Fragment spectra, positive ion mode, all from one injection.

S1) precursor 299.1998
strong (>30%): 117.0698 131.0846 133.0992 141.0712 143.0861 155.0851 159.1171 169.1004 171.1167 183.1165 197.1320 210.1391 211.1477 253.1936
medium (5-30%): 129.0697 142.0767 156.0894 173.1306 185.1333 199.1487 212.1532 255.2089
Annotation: Ion C20H27O2+, likely [M+H]+ of C20H26O2; structure open. Estimated probability 0.81. It comes off at 2.7 min.
Peak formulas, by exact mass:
  117.0698 C9H9+
  129.0697 C10H9+
  131.0846 C10H11+
  142.0767 C11H10+•
  143.0861 C11H11+
  155.0851 C12H11+
  159.1171 C12H15+
  169.1004 C13H13+
  171.1167 C13H15+
  183.1165 C14H15+
  197.1320 C15H17+
  199.1487 C15H19+
  211.1477 C16H19+ (loss of C4H8O2)
Candidates, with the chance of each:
  CC(C)c1ccc2c(c1)C(O)CC1C(C)(C(=O)O)CCCC21C as [M+H-H2O]+ 0.17
  CC(C)c1ccc2c(c1)CC=C1C(C)(C(=O)O)CCCC12C as [M+H]+ 0.05
  CC(C)c1ccc2c(c1)CC1OC(=O)C3(C)CCCC2(C)C13 as [M+H]+ 0.05
  other 0.73

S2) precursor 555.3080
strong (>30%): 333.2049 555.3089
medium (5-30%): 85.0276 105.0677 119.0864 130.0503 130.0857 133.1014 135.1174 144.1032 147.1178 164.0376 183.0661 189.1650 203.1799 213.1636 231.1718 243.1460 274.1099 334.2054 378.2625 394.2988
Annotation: Best ion formula, uncertain: C28H47N2O7S+. A better scan would help confirm this. Estimated probability 0.72. It comes off at 2.7 min.
Peak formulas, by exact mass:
  85.0276 C4H5O2+
  130.0503 C5H8NO3+
  130.0857 C6H12NO2+
  133.1014 C10H13+
  135.1174 C10H15+
  164.0376 C5H10NO3S+
  203.1799 C15H23+
  213.1636 C16H21+
  274.1099 C12H20NO4S+
  333.2049 C20H29O4+
  378.2625 C22H36NO4+
  555.3089 C28H47N2O7S+ precursor

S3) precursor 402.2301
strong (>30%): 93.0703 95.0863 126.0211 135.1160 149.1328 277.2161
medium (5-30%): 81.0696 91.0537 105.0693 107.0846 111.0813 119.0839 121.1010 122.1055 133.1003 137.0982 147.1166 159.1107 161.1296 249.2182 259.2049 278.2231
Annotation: Tentatively the lipid FA 18:3;O amide of taurine (C20H35NO5S, [M+H]+). Estimated probability 0.59. It comes off at 2.7 min.
Peak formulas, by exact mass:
  81.0696 C6H9+
  91.0537 C7H7+
  93.0703 C7H9+
  95.0863 C7H11+
  105.0693 C8H9+
  107.0846 C8H11+
  111.0813 C7H11O+
  121.1010 C9H13+
  126.0211 C2H8NO3S+
  133.1003 C10H13+
  135.1160 C10H15+
  147.1166 C11H15+
  149.1328 C11H17+
  259.2049 C18H27O+
  277.2161 C18H29O2+
  278.2231 C18H30O2+•

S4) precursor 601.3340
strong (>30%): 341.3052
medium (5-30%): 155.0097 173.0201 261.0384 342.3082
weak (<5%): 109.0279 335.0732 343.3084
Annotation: Probably LPI 18:0, C27H53O12P, as [M+H]+. Estimated probability 0.75. It comes off at 3.8 min.
Peak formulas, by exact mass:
  109.0279 C6H5O2+
  155.0097 C3H8O5P+
  173.0201 C3H10O6P+
  261.0384 C13H9O6+
  335.0732 C9H20O11P+
  341.3052 C21H41O3+

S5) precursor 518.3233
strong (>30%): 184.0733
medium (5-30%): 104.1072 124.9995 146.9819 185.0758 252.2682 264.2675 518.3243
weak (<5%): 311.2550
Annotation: Probably LPC 18:3, C26H48NO7P, as [M+H]+. Estimated probability 0.70. It comes off at 3.1 min.
Peak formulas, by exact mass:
  104.1072 C5H14NO+
  124.9995 C2H6O4P+
  184.0733 C5H15NO4P+
  252.2682 C17H34N+
  264.2675 C18H34N+
  518.3243 C26H49NO7P+ precursor

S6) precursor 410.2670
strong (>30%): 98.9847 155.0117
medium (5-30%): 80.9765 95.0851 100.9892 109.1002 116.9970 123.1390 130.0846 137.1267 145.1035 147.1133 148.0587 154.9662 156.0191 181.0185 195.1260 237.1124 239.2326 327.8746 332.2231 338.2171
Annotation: Ion formula C19H41NO6P+; adduct and structure open. A better scan would help confirm this. It comes off at 4.2 min.

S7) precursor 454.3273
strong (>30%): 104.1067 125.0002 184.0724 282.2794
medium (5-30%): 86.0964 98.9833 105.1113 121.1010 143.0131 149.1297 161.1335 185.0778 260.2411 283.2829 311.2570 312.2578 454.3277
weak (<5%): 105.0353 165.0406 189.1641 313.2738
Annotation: Probably LPC O-14:0, C22H48NO6P, as [M+H]+. Estimated probability 0.75. It comes off at 3.1 min.
Peak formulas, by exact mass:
  86.0964 C5H12N+
  98.9833 H4O4P+
  104.1067 C5H14NO+
  121.1010 C9H13+
  125.0002 C2H6O4P+
  184.0724 C5H15NO4P+
  189.1641 C14H21+
  282.2794 C18H36NO+
  311.2570 C19H35O3+
  313.2738 C19H37O3+
  454.3277 C22H49NO6P+ precursor

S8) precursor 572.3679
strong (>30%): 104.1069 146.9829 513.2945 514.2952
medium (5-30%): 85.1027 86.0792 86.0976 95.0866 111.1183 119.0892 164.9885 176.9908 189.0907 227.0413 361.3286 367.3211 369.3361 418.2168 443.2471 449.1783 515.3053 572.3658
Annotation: Tentatively the lipid LPC 20:1 (C28H56NO7P, [M+Na]+). Estimated probability 0.66. It comes off at 4.5 min.
Peak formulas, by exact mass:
  104.1069 C5H14NO+
  189.0907 C12H13O2+
  367.3211 C23H43O3+
  369.3361 C23H45O3+
  513.2945 C25H47NaO7P+ (loss of C3H9N)
  572.3658 C28H56NNaO7P+ precursor

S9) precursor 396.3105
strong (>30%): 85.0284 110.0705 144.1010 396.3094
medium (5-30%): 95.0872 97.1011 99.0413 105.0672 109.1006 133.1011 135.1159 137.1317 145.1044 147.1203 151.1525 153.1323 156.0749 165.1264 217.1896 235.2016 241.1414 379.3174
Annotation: Best ion formula, uncertain: C23H42NO4+. Estimated probability 0.80. It comes off at 3.5 min.
Peak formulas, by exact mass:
  85.0284 C4H5O2+
  97.1011 C7H13+
  109.1006 C8H13+
  133.1011 C10H13+
  135.1159 C10H15+
  137.1317 C10H17+
  144.1010 C7H14NO2+
  165.1264 C11H17O+
  396.3094 C23H42NO4+ precursor

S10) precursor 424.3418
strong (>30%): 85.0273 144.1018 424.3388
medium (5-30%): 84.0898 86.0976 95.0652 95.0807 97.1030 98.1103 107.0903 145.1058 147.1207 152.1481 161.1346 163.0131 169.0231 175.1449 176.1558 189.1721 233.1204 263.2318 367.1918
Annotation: Low-mass fragments fit 144.1018 C7H14NO2+. It comes off at 4.2 min.

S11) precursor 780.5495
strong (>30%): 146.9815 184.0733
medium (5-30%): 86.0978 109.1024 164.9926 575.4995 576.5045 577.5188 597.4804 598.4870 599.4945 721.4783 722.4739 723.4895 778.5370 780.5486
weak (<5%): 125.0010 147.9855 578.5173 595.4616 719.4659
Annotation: Best ion formula, uncertain: C42H80NNaO8P+. Estimated probability 0.62. It comes off at 4.5 min.
Peak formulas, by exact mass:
  146.9815 C2H5NaO4P+
  164.9926 C2H7NaO5P+
  575.4995 C35H68NaO4+
  577.5188 C37H69O4+
  721.4783 C39H71NaO8P+ (loss of C3H9N)
  722.4739 C38H70NNaO8P+ (loss of C4H10)
  780.5486 C42H80NNaO8P+ precursor

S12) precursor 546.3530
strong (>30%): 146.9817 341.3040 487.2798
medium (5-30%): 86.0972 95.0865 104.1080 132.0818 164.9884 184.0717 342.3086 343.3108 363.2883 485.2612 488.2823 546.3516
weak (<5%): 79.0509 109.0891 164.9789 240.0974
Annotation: Ion C26H54NNaO7P+, likely [M+Na]+ of C26H54NO7P; structure open. Estimated probability 0.95. It comes off at 4.1 min.
Peak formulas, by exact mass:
  86.0972 C5H12N+
  146.9817 C2H5NaO4P+
  341.3040 C21H41O3+
  363.2883 C23H39O3+
  487.2798 C23H45NaO7P+ (loss of C3H9N)
  546.3516 C26H54NNaO7P+ precursor

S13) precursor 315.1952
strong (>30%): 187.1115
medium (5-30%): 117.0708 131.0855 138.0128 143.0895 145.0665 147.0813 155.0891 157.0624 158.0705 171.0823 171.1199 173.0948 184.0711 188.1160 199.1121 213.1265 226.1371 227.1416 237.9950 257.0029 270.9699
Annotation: [M+H]+ of C20H26O3; probably CC(C)c1ccc2c(c1)C(=O)CC1C(C)(C(=O)O)CCCC21C or a near isomer. It comes off at 3.6 min.

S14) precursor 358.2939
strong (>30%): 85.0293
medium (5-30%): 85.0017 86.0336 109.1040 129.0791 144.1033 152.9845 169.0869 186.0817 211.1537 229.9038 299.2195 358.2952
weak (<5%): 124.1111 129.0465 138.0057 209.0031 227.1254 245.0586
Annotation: Ion formula C20H40NO4+; adduct and structure open. A better scan would help confirm this. It comes off at 3.4 min.

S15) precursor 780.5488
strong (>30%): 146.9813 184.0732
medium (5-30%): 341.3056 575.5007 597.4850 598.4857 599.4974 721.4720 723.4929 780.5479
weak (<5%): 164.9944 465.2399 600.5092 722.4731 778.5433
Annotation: Best ion formula, uncertain: C42H80NNaO8P+. Estimated probability 0.62. It comes off at 4.1 min.
Peak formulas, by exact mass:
  146.9813 C2H5NaO4P+
  341.3056 C21H41O3+
  575.5007 C35H68NaO4+
  723.4929 C39H73NaO8P+ (loss of C3H7N)

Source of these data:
Sample origin: Mus musculus
Instrument: impact
This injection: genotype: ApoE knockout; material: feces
Data set: ApoE-Knockout Mice Hypoxia Antibiotics
Accession: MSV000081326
